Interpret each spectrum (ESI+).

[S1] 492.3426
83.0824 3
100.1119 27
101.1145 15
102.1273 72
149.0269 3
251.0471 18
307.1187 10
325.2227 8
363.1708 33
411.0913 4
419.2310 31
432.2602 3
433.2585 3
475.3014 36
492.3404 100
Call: Small ions: 102.1273 C6H16N+, 100.1119 C6H14N+. Observed at 219 s.

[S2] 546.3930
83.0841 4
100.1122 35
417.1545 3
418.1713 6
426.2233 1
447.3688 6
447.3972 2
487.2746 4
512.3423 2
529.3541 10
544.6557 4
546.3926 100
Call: Small ions: 100.1122 C6H14N+. Ranked ion formulas (unconfirmed): C29H57NO6P+ 0.37; C36H52NO3+ 0.13. Observed at 219 s.

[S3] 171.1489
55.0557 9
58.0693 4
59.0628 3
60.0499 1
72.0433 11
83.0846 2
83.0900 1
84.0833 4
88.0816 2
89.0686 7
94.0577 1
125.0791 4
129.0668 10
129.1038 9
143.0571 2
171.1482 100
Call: Composition C9H19N2O+; not identified further. This scan alone may not settle the call. Observed at 221 s.

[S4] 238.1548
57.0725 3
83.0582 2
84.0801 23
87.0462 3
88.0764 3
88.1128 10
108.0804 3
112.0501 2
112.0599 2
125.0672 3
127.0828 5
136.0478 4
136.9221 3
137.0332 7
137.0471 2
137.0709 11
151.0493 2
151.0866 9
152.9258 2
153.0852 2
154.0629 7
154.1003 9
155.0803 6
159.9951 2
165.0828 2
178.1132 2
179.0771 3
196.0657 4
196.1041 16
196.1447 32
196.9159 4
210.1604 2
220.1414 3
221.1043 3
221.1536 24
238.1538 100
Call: Tentative composition C12H20N3O2+. Another ion of the same compound would help confirm this. Observed at 221 s.
Peak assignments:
84.0801: C5H10N+
88.0764: C4H10NO+
88.1128: C5H14N+
108.0804: C7H10N+
112.0501: C4H6N3O+
137.0709: C7H9N2O+
151.0866: C8H11N2O+ loss of C4H9NO
196.1447: C10H18N3O+ loss of C2H2O
210.1604: C11H20N3O+ loss of CO
221.1536: C12H19N3O+•
238.1538: C12H20N3O2+ (precursor)

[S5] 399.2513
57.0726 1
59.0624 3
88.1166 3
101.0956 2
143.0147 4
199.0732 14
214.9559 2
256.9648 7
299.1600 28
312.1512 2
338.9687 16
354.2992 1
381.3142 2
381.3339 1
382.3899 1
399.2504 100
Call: Composition C18H40O7P+; not identified further. This scan alone may not settle the call. Observed at 222 s.

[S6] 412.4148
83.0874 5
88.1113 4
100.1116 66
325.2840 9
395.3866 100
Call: C26H54NO2+; most likely C26H53NO2 as [M+H]+. No structure assigned. Observed at 222 s.
Peak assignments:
88.1113: C5H14N+
100.1116: C6H14N+
395.3866: C26H51O2+ loss of NH3
Ranked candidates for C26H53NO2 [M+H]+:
N-(1-hydroxyhexan-2-yl)icosanamide, CCCCCCCCCCCCCCCCCCCC(=O)NC(CO)CCCC 0.11
2-aminoethyl tetracosanoate, CCCCCCCCCCCCCCCCCCCCCCCC(=O)OCCN 0.04
CCCCCCCCCCCCCCCCCCCC(=O)NCCCCCCO (in silico) 0.04
other 0.81

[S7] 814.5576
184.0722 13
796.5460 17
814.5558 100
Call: Tentative composition C44H81NO10P+. Observed at 225 s.
Peak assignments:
184.0722: C9H12O4+•
796.5460: C44H79NO9P+ loss of H2O
814.5558: C44H81NO10P+ (precursor)

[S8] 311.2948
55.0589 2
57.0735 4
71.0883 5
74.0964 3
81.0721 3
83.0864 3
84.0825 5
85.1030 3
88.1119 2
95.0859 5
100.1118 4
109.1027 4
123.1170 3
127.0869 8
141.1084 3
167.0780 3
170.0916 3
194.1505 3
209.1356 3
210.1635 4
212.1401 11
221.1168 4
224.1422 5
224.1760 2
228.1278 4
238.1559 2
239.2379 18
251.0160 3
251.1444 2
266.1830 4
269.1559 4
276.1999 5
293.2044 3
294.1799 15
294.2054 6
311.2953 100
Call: Small ions: 123.1170 C9H15+, 100.1118 C6H14N+, 95.0859 C7H11+, 88.1119 C5H14N+, 83.0864 C6H11+, 74.0964 C4H12N+. Observed at 232 s.

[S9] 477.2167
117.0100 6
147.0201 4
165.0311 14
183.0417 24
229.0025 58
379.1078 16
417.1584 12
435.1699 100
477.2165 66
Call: Tentative composition C22H39O7P2+. Observed at 233 s.
Peak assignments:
147.0201: C5H8O3P+
165.0311: C5H10O4P+
229.0025: C5H11O6P2+
379.1078: C15H25O7P2+ loss of C7H14
417.1584: C19H31O6P2+ loss of C3H8O
435.1699: C19H33O7P2+ loss of C3H6
477.2165: C22H39O7P2+ (precursor)

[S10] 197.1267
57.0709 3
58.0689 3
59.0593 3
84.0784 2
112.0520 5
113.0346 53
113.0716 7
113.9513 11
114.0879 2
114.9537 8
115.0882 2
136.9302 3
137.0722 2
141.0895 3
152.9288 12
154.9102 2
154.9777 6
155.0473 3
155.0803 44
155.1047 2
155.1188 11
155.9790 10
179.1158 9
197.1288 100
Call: Neutral losses: H2O to 179.1158, C3H6 to 155.0803. Small ions: 155.1188 C8H15N2O+, 113.0346 C4H5N2O2+. Observed at 235 s.

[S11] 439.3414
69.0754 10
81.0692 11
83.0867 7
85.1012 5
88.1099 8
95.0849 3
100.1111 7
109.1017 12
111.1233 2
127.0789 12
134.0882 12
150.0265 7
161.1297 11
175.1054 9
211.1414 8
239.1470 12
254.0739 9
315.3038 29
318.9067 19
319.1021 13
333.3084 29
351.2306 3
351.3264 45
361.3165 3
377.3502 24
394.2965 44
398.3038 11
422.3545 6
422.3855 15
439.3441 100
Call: Composition C26H47O5+; not identified further. This scan alone may not settle the call. Observed at 236 s.

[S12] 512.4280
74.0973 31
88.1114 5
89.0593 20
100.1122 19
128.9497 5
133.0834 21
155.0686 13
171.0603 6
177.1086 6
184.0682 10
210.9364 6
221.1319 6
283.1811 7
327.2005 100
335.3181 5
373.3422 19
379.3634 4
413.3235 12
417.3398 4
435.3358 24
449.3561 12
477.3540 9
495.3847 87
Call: Small ions: 100.1122 C6H14N+, 89.0593 C4H9O2+, 88.1114 C5H14N+, 74.0973 C4H12N+. Observed at 237 s.

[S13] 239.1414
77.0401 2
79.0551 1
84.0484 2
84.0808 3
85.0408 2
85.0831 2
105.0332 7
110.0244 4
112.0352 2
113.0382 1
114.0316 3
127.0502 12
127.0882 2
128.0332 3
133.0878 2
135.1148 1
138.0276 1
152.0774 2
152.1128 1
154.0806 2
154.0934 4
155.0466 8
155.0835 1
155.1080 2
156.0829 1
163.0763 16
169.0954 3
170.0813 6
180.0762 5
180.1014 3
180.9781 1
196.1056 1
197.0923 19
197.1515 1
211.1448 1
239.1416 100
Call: Small ions: 113.0382 C9H5+, 110.0244 C5H4NO2+. Observed at 239 s.

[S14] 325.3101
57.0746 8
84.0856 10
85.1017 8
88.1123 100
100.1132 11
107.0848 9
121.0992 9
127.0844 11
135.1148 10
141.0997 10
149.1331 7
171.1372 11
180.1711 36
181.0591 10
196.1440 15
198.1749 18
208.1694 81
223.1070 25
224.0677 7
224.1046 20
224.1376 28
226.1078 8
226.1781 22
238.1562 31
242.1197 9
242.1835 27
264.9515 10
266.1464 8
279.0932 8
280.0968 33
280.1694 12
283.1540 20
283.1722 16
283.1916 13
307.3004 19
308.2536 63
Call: Tentative composition C21H41O2+. This scan alone may not settle the call. Observed at 239 s.

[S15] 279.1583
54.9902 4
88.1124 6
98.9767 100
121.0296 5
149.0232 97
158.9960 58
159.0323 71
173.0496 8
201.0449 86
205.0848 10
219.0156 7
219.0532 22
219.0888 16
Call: Reads as calcium adduct ion (CaC10H27N2O4+). Observed at 241 s.

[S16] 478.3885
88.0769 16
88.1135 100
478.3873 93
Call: Tentative composition C29H52NO4+. This scan alone may not settle the call. Observed at 243 s.

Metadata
Source: Homo sapiens
Sample: treatment: rest; clinical group: scleroderma, high risk, normal pulmonary pressures; method: reversed-phase LC-MS, positive mode, QTOF; material: plasma
Dataset: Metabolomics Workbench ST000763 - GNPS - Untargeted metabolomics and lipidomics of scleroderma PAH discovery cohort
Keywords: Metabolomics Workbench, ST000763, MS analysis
